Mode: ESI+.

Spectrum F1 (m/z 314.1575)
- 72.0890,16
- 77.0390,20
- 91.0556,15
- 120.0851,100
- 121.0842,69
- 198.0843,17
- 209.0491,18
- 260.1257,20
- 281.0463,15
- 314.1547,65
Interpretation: Ion formula C18H21N2O3+; adduct and structure open. The selected precursor is its M+1 isotope peak. Retention 888 s.

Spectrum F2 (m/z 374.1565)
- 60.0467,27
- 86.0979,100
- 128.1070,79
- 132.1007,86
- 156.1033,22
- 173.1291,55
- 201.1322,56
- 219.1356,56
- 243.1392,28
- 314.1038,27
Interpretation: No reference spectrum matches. No confident formula. Fragments with one fitting formula: 156.1033 C8H14NO2+. Retention 888 s.

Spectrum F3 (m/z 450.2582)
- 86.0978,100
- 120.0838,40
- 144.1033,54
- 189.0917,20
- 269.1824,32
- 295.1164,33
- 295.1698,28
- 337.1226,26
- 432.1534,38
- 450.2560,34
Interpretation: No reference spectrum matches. No confident formula. Fragments with one fitting formula: 144.1033 C7H14NO2+, 86.0978 C5H12N+. Possible markers: 86.0978 (leucine or isoleucine immonium). Retention 888 s.

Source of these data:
Source given for the study: vinegar
Mass spectrometer: Agilent 5977B,  TripleTOF5600
This injection: material: commercial vinegar
Title: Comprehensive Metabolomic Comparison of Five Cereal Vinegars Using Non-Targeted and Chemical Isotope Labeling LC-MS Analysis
